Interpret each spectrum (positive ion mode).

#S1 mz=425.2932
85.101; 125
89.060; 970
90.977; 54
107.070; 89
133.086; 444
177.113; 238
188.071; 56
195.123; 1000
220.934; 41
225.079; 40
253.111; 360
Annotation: Formula candidates: C21H45O6S+ (score 0.64, explains 83%). If right, neutral C21H44O6S, [M+H]+. If C21H45O6S+: fragment formulas: 253.111 C10H21O5S+, 225.079 C8H17O5S+, 195.123 C8H19O5+, 107.070 C4H11O3+, 85.101 C6H13+. RT = 8.9 min

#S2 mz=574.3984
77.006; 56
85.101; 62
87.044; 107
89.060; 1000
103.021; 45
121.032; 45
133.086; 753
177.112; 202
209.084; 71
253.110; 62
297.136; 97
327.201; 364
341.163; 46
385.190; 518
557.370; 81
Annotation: Low-mass fragments fit 133.086 C6H13O3+, 89.060 C4H9O2+, 87.044 C4H7O2+, 85.101 C6H13+. RT = 8.9 min

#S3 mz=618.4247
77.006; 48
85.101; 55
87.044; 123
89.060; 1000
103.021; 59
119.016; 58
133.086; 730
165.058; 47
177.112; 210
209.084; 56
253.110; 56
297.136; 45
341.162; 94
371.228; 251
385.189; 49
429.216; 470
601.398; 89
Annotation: Low-mass fragments fit 133.086 C6H13O3+, 89.060 C4H9O2+, 87.044 C4H7O2+, 85.101 C6H13+. RT = 8.9 min

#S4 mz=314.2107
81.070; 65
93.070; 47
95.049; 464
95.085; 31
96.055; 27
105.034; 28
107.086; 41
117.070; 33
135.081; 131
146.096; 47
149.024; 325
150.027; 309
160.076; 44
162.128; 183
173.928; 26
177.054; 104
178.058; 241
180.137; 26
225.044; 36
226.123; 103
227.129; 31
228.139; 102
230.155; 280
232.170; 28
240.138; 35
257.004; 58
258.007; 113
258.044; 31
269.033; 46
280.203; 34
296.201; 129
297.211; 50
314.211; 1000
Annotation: Precursor loses H2O to 296.201. Low-mass fragments fit 162.128 C11H16N+, 146.096 C10H12N+, 135.081 C9H11O+, 117.070 C9H9+, 107.086 C8H11+, 95.085 C7H11+, 95.049 C6H7O+, 93.070 C7H9+, 81.070 C6H9+. RT = 8.9 min

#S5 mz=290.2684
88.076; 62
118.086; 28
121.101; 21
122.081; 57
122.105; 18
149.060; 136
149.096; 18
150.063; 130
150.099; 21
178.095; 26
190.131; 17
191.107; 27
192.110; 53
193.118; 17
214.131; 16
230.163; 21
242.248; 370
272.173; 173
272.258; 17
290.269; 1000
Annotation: Best ion formula, uncertain: C16H36NO3+. A better scan would help confirm this. RT = 9.0 min

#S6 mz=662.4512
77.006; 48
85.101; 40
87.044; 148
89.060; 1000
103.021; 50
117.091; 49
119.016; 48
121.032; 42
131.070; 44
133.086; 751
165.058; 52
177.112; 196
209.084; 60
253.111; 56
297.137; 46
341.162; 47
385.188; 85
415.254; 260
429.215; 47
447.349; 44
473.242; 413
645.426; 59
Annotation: Low-mass fragments fit 133.086 C6H13O3+, 89.060 C4H9O2+, 87.044 C4H7O2+. RT = 9.0 min

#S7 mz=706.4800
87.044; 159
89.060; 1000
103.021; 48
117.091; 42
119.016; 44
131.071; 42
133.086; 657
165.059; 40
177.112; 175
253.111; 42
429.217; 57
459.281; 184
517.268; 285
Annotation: Low-mass fragments fit 133.086 C6H13O3+, 89.060 C4H9O2+, 87.044 C4H7O2+. RT = 9.0 min

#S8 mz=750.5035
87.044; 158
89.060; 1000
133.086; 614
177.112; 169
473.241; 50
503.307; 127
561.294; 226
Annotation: Low-mass fragments fit 133.086 C6H13O3+, 89.060 C4H9O2+, 87.044 C4H7O2+. RT = 9.0 min

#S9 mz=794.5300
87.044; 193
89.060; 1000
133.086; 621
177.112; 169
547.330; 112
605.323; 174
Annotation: Low-mass fragments fit 133.086 C6H13O3+, 89.060 C4H9O2+, 87.044 C4H7O2+. RT = 9.0 min

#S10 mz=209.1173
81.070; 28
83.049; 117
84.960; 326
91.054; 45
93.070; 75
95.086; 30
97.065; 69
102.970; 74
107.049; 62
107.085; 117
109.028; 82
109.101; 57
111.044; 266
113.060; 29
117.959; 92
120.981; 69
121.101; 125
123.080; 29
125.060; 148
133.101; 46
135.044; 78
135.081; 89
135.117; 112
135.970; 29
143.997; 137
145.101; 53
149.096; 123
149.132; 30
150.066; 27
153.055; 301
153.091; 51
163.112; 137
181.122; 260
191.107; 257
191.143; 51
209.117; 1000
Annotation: Ion formula C12H17O3+; adduct and structure open. RT = 9.3 min.
Peak formulas, by exact mass: 209.117 C12H17O3+ precursor | 191.107 C12H15O2+ (H2O lost) | 181.122 C11H17O2+ (CO lost) | 163.112 C11H15O+ (CH2O2 lost) | 153.091 C9H13O2+ (C3H4O lost) | 153.055 C8H9O3+ (C4H8 lost) | 149.096 C10H13O+ (C2H4O2 lost) | 145.101 C11H13+ (CH2O2 + H2O lost) | 135.117 C10H15+ (C2H2O3 lost) | 135.081 C9H11O+ (C3H6O2 lost) | 135.044 C8H7O2+ (C4H10O lost) | 133.101 C10H13+ (C2H4O3 lost) | 125.060 C7H9O2+ (C5H8O lost) | 123.080 C8H11O+ (C4H6O2 lost) | 121.101 C9H13+ (C3H4O3 lost) | 113.060 C6H9O2+ (C6H8O lost) | 111.044 C6H7O2+ (C6H10O lost) | 109.101 C8H13+ | 109.028 C6H5O2+ | 107.085 C8H11+ | 107.049 C7H7O+ | 97.065 C6H9O+ | 95.086 C7H11+ | 93.070 C7H9+ | 91.054 C7H7+ | 83.049 C5H7O+ | 81.070 C6H9+

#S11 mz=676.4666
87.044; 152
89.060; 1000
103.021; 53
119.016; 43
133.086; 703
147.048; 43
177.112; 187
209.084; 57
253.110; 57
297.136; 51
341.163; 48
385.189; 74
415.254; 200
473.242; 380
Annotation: Low-mass fragments fit 133.086 C6H13O3+, 89.060 C4H9O2+, 87.044 C4H7O2+. RT = 9.4 min

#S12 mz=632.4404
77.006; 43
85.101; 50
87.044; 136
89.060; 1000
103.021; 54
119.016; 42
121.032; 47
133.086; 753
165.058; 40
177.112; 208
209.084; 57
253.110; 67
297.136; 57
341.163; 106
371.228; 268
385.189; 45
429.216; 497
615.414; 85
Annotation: Low-mass fragments fit 133.086 C6H13O3+, 89.060 C4H9O2+, 87.044 C4H7O2+. RT = 9.4 min

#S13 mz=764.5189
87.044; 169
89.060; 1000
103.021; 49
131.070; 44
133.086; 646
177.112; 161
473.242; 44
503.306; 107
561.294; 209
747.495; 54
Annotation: Low-mass fragments fit 133.086 C6H13O3+, 89.060 C4H9O2+, 87.044 C4H7O2+. RT = 9.4 min

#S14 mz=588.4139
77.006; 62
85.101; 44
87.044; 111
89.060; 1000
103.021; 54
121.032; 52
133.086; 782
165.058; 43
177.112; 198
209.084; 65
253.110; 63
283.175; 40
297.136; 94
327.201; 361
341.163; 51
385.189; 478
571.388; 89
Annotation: Best ion formula, uncertain: C28H62NO9S+. RT = 9.4 min.
Peak formulas, by exact mass: 571.388 C28H59O9S+ (NH3 lost) | 327.201 C14H31O8+ | 283.175 C12H27O7+ | 253.110 C10H21O5S+ | 209.084 C8H17O4S+ | 177.112 C8H17O4+ | 165.058 C6H13O3S+ | 133.086 C6H13O3+ | 121.032 C4H9O2S+ | 103.021 C4H7OS+ | 89.060 C4H9O2+ | 87.044 C4H7O2+ | 85.101 C6H13+ | 77.006 C2H5OS+

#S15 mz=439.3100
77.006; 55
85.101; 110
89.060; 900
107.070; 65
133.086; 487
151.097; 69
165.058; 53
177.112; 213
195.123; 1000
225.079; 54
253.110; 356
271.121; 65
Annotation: Low-mass fragments fit 133.086 C6H13O3+, 107.070 C4H11O3+, 89.060 C4H9O2+, 85.101 C6H13+. RT = 9.4 min

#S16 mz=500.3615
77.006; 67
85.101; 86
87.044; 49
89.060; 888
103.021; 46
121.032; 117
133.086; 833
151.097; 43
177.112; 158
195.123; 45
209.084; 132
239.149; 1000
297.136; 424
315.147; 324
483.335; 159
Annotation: Precursor loses NH3 to 483.335. Low-mass fragments fit 133.086 C6H13O3+, 89.060 C4H9O2+, 85.101 C6H13+. RT = 9.4 min

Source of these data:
Source: Pseudo-nitzschia delicatissima
MS platform: Q-Exactive
Material: culture dissolved organic matter
Extract: unfiltered
Study: Pseudonitzschia Metabolomes
Accession: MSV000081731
